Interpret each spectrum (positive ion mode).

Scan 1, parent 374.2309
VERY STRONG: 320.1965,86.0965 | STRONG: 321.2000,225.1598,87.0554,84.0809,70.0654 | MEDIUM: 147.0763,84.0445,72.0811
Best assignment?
Fragments with one fitting formula: 87.0554 C3H7N2O+, 86.0965 C5H12N+, 84.0809 C5H10N+, 84.0445 C4H6NO+, 72.0811 C4H10N+, 70.0654 C4H8N+. No formula scored well. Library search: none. RT = 0.7 min

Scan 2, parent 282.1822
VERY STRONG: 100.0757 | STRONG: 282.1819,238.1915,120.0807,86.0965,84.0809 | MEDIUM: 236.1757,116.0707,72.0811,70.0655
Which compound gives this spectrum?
Ion C14H24N3O3+, likely [M+H]+ of C14H23N3O3; structure open. (p = 0.70). RT = 1.7 min.
Chance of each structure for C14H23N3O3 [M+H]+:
His-C8:0, CCCCCCCC(=O)NC(Cc1ncc[nH]1)C(=O)O (0.13)
not listed (0.87)
Peak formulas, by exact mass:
70.0655 C4H8N+
72.0811 C4H10N+
84.0809 C5H10N+
86.0965 C5H12N+
100.0757 C5H10NO+
116.0707 C5H10NO2+
236.1757 C13H22N3O+ loss of CH2O2
238.1915 C13H24N3O+ loss of CO2
282.1819 C14H24N3O3+ precursor

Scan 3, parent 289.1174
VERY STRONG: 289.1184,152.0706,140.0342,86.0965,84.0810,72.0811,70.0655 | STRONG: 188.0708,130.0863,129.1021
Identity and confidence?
Best ion formula, uncertain: C15H17N2O4+. (p = 0.69). RT = 1.4 min.
Peak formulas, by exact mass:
70.0655 C4H8N+
72.0811 C4H10N+
84.0810 C5H10N+
86.0965 C5H12N+
130.0863 C6H12NO2+
140.0342 C6H6NO3+
152.0706 C8H10NO2+
188.0708 C11H10NO2+
289.1184 C15H17N2O4+ precursor

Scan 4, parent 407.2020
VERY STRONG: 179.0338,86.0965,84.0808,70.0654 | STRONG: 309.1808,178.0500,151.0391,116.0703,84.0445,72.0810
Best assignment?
Fragments with one fitting formula: 116.0703 C5H10NO2+, 86.0965 C5H12N+, 84.0808 C5H10N+, 84.0445 C4H6NO+, 72.0810 C4H10N+, 70.0654 C4H8N+. No formula scored well. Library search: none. RT = 1.1 min

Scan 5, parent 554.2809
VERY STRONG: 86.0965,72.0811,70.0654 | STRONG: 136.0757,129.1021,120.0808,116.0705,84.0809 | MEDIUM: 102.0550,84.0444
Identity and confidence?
Best ion formula, uncertain: C25H40N5O9+. This ion alone may not settle the call. (p = 0.52). RT = 2.4 min.
Peak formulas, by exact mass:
70.0654 C4H8N+
72.0811 C4H10N+
84.0444 C4H6NO+
84.0809 C5H10N+
86.0965 C5H12N+
102.0550 C4H8NO2+
116.0705 C5H10NO2+
136.0757 C8H10NO+

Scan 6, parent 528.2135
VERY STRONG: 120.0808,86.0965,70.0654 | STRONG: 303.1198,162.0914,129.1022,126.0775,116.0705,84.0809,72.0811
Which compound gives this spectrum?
Fragments with one fitting formula: 116.0705 C5H10NO2+, 86.0965 C5H12N+, 84.0809 C5H10N+, 72.0811 C4H10N+, 70.0654 C4H8N+. No formula scored well. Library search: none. RT = 1.9 min

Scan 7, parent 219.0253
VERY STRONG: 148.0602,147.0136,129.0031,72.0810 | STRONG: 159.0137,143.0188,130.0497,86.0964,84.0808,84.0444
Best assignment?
No formula scored well. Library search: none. RT = 0.3 min

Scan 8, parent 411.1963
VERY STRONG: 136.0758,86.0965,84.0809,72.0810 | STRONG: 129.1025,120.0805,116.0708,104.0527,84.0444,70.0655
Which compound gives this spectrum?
Best ion formula, uncertain: C19H28N3O7+. What was isolated is the M+1 isotope of that ion. (p = 0.70). RT = 1.4 min

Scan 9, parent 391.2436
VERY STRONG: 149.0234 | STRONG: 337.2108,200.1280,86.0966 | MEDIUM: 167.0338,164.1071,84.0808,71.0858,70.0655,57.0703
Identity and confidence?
Neutral losses: 3 H2O to 337.2108. Fragments with one fitting formula: 86.0966 C5H12N+, 84.0808 C5H10N+, 71.0858 C5H11+, 70.0655 C4H8N+, 57.0703 C4H9+. No formula scored well. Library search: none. RT = 2.7 min

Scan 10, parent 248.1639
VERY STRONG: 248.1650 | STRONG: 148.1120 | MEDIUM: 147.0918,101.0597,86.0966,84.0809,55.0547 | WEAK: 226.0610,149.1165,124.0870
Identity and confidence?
Ion formula C15H22NO2+; adduct and structure open. This scan alone may not settle the call. (p = 0.91). RT = 2.0 min.
Peak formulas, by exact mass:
55.0547 C4H7+
84.0809 C5H10N+
86.0966 C5H12N+
101.0597 C5H9O2+
148.1120 C10H14N+
248.1650 C15H22NO2+ precursor

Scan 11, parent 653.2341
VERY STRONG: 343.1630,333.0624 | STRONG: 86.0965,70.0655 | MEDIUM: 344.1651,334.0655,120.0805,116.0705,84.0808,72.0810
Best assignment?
Fragments with one fitting formula: 116.0705 C5H10NO2+, 86.0965 C5H12N+, 84.0808 C5H10N+, 72.0810 C4H10N+, 70.0655 C4H8N+. No formula scored well. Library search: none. RT = 3.1 min

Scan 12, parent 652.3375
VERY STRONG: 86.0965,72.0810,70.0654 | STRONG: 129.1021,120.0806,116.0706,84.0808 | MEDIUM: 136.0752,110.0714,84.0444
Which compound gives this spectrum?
Fragments with one fitting formula: 116.0706 C5H10NO2+, 86.0965 C5H12N+, 84.0808 C5H10N+, 84.0444 C4H6NO+, 72.0810 C4H10N+, 70.0654 C4H8N+. No formula scored well. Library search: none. RT = 2.7 min

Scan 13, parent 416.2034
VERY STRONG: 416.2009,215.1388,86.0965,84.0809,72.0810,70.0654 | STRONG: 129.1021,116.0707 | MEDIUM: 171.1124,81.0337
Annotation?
Fragments with one fitting formula: 116.0707 C5H10NO2+, 86.0965 C5H12N+, 84.0809 C5H10N+, 72.0810 C4H10N+, 70.0654 C4H8N+. No formula scored well. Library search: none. RT = 0.8 min

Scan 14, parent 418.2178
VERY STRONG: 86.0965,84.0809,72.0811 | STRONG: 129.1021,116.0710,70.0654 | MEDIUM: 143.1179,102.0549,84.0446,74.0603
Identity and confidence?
Fragments with one fitting formula: 116.0710 C5H10NO2+, 102.0549 C4H8NO2+, 86.0965 C5H12N+, 84.0809 C5H10N+, 84.0446 C4H6NO+, 74.0603 C3H8NO+, 72.0811 C4H10N+, 70.0654 C4H8N+. Candidate ion formulas, none certain: C18H32N3O8+ (97% of fragment height). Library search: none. RT = 1.4 min

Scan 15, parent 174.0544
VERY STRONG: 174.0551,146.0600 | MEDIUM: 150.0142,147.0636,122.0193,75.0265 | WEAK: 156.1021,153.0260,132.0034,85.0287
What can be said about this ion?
Ion C10H8NO2+, likely [M+H]+ of C10H7NO2; structure open. This scan alone may not settle the call. (p = 0.89). RT = 1.3 min.
Chance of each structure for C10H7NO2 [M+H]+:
2-quinolinecarboxylic acid, O=C(O)c1ccc2ccccc2n1 (0.39)
not listed (0.61)
Peak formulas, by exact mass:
146.0600 C9H8NO+ loss of CO
174.0551 C10H8NO2+ precursor

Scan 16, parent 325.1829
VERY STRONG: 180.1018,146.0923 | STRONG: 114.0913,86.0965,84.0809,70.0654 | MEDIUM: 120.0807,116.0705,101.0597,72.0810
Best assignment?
Fragments with one fitting formula: 116.0705 C5H10NO2+, 86.0965 C5H12N+, 84.0809 C5H10N+, 72.0810 C4H10N+, 70.0654 C4H8N+. No formula scored well. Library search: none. RT = 2.1 min

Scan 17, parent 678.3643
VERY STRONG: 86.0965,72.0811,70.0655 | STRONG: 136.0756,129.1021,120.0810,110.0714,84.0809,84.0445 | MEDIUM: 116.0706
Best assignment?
Fragments with one fitting formula: 116.0706 C5H10NO2+, 86.0965 C5H12N+, 84.0809 C5H10N+, 84.0445 C4H6NO+, 72.0811 C4H10N+, 70.0655 C4H8N+. No formula scored well. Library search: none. RT = 2.8 min

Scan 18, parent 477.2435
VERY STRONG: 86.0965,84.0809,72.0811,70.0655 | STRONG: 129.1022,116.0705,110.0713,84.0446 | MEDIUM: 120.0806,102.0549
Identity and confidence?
Fragments with one fitting formula: 116.0705 C5H10NO2+, 102.0549 C4H8NO2+, 86.0965 C5H12N+, 84.0809 C5H10N+, 84.0446 C4H6NO+, 72.0811 C4H10N+, 70.0655 C4H8N+. Candidate ion formulas, none certain: C21H37N2O10+ (97% of fragment height). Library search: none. RT = 1.9 min

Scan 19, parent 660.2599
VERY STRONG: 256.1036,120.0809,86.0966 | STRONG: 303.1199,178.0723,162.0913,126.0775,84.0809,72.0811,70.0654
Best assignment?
Fragments with one fitting formula: 86.0966 C5H12N+, 84.0809 C5H10N+, 72.0811 C4H10N+, 70.0654 C4H8N+. No formula scored well. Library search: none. RT = 1.9 min

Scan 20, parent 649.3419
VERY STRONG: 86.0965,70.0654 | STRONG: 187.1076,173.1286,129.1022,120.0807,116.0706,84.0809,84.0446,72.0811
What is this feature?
Fragments with one fitting formula: 116.0706 C5H10NO2+, 86.0965 C5H12N+, 84.0809 C5H10N+, 84.0446 C4H6NO+, 72.0811 C4H10N+, 70.0654 C4H8N+. No formula scored well. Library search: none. RT = 2.6 min

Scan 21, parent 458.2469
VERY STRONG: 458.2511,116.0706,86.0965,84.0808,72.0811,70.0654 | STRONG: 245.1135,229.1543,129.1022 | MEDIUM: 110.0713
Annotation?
Fragments with one fitting formula: 116.0706 C5H10NO2+, 86.0965 C5H12N+, 84.0808 C5H10N+, 72.0811 C4H10N+, 70.0654 C4H8N+. No formula scored well. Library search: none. RT = 0.9 min

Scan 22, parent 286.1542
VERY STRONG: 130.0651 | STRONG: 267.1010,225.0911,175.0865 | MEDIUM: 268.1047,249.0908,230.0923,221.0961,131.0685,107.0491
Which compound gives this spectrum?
Best ion formula, uncertain: C16H20N3O2+. (p = 0.55). RT = 2.7 min.
Peak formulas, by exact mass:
107.0491 C7H7O+
130.0651 C9H8N+
175.0865 C10H11N2O+
225.0911 C15H13O2+ loss of CH7N3
230.0923 C12H12N3O2+ loss of C4H8

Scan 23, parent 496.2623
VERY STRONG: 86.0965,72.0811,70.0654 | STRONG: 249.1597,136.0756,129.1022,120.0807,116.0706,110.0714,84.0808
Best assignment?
Fragments with one fitting formula: 116.0706 C5H10NO2+, 86.0965 C5H12N+, 84.0808 C5H10N+, 72.0811 C4H10N+, 70.0654 C4H8N+. No formula scored well. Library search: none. RT = 2.4 min

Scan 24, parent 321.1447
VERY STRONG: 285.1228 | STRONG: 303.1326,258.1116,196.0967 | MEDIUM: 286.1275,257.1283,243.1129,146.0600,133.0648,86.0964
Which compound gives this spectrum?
Ion C16H21N2O5+, likely [M+H]+ of C16H20N2O5; structure open. (p = 0.82). RT = 2.7 min.
Peak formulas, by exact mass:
86.0964 C5H12N+
133.0648 C9H9O+
146.0600 C9H8NO+
196.0967 C10H14NO3+
243.1129 C14H15N2O2+ loss of C2H6O3
257.1283 C15H17N2O2+ loss of CH2O2 + H2O
258.1116 C15H16NO3+ loss of CH5NO2
285.1228 C16H17N2O3+ loss of 2 H2O
303.1326 C16H19N2O4+ loss of H2O

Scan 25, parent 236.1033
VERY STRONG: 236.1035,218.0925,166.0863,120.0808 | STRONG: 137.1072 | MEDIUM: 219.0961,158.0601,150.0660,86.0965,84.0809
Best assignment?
Best ion formula, uncertain: C11H14N3O3+. (p = 0.69). RT = 1.1 min.
Peak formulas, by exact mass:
84.0809 C5H10N+
137.1072 C8H13N2+ loss of C3HNO3
150.0660 C7H8N3O+ loss of C4H6O2
158.0601 C10H8NO+ loss of CH6N2O2
166.0863 C9H12NO2+ loss of C2H2N2O
218.0925 C11H12N3O2+ loss of H2O
236.1035 C11H14N3O3+ precursor

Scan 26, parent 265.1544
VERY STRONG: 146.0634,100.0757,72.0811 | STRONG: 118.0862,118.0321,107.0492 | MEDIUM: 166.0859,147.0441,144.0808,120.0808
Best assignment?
[M+H]+ of C14H20N2O3; probably Valylphenylalanine, CC(C)C(N)C(=O)NC(Cc1ccccc1)C(=O)O or a near isomer. Likely class: Carboxylic acids and derivatives. This scan alone may not settle the call. (p = 0.70). RT = 2.4 min.
Chance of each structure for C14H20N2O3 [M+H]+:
Valylphenylalanine, CC(C)C(N)C(=O)NC(Cc1ccccc1)C(=O)O (0.70)
not listed (0.30)
Peak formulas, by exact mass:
72.0811 C4H10N+
100.0757 C5H10NO+
107.0492 C7H7O+
118.0862 C5H12NO2+
144.0808 C10H10N+
147.0441 C9H7O2+
166.0859 C9H12NO2+ loss of C5H9NO

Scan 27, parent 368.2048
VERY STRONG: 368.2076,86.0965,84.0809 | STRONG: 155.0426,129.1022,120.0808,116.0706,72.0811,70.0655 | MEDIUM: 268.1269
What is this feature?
Fragments with one fitting formula: 116.0706 C5H10NO2+, 86.0965 C5H12N+, 84.0809 C5H10N+, 72.0811 C4H10N+, 70.0655 C4H8N+. No formula scored well. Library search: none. RT = 1.8 min

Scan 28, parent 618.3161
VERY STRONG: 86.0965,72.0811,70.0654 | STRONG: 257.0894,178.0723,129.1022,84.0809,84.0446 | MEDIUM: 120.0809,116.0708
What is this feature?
Fragments with one fitting formula: 116.0708 C5H10NO2+, 86.0965 C5H12N+, 84.0809 C5H10N+, 84.0446 C4H6NO+, 72.0811 C4H10N+, 70.0654 C4H8N+. No formula scored well. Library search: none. RT = 2.4 min

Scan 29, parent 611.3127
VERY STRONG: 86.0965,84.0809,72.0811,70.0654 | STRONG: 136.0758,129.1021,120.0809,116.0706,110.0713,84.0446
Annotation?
Fragments with one fitting formula: 116.0706 C5H10NO2+, 86.0965 C5H12N+, 84.0809 C5H10N+, 84.0446 C4H6NO+, 72.0811 C4H10N+, 70.0654 C4H8N+. No formula scored well. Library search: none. RT = 2.3 min

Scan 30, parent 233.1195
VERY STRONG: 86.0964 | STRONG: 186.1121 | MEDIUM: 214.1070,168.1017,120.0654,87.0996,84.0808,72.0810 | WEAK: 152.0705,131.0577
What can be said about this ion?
Ion C10H18NO5+, likely [M+H]+ of C10H17NO5; structure open. What was isolated is the M+1 isotope of that ion. (p = 0.79). RT = 0.4 min

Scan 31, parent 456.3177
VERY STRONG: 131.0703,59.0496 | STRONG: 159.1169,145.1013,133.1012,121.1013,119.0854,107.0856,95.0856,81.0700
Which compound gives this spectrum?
Ion C21H46NO9+, likely [M+NH4]+ of C21H42O9; structure open. This scan alone may not settle the call. (p = 0.77). RT = 3.7 min.
Chance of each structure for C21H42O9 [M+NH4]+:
CC(O)COC(C)COC(C)COC(C)COC(C)COC(C)COC(C)C(=O)O (in silico) (0.10)
not listed (0.90)
Peak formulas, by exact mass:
59.0496 C3H7O+
81.0700 C6H9+
95.0856 C7H11+
107.0856 C8H11+
119.0854 C9H11+
121.1013 C9H13+
131.0703 C6H11O3+
133.1012 C10H13+
145.1013 C11H13+
159.1169 C12H15+

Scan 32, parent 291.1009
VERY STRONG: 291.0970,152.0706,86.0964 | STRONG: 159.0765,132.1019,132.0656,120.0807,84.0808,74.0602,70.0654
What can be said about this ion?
Candidate ion formulas, none certain: C11H19N2O5S+ (92% of fragment height). If right, neutral C11H18N2O5S, [M+H]+. If C11H19N2O5S+: fragments: 159.0765 C6H11N2O3+, 152.0706 C8H10NO2+, 132.1019 C6H14NO2+, 132.0656 C5H10NO3+, 86.0964 C5H12N+, 84.0808 C5H10N+, 74.0602 C3H8NO+, 70.0654 C4H8N+. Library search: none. RT = 1.1 min

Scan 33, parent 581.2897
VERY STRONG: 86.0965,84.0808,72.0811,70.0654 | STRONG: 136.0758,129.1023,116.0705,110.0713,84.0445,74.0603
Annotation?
Fragments with one fitting formula: 116.0705 C5H10NO2+, 86.0965 C5H12N+, 84.0808 C5H10N+, 84.0445 C4H6NO+, 74.0603 C3H8NO+, 72.0811 C4H10N+, 70.0654 C4H8N+. No formula scored well. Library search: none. RT = 1.8 min

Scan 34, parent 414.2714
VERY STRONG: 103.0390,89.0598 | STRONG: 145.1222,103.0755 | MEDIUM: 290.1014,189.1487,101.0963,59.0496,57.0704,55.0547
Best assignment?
Tentatively CCCCOCCOCCOCCOCCOCCOCCOCC(=O)O (C18H36O9, [M+NH4]+). (p = 0.63). RT = 3.3 min.
Chance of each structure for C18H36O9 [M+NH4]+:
CCCCOCCOCCOCCOCCOCCOCCOCC(=O)O (0.63)
CC(C)(C)OC(=O)COCCOCCOCCOCCOCCOCCO (0.04)
not listed (0.33)
Peak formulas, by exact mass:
55.0547 C4H7+
57.0704 C4H9+
59.0496 C3H7O+
89.0598 C4H9O2+
101.0963 C6H13O+
103.0390 C4H7O3+
103.0755 C5H11O2+
145.1222 C8H17O2+
189.1487 C10H21O3+

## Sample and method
Organism: Mus musculus
Mass spectrometer: Q Exactive
Sample: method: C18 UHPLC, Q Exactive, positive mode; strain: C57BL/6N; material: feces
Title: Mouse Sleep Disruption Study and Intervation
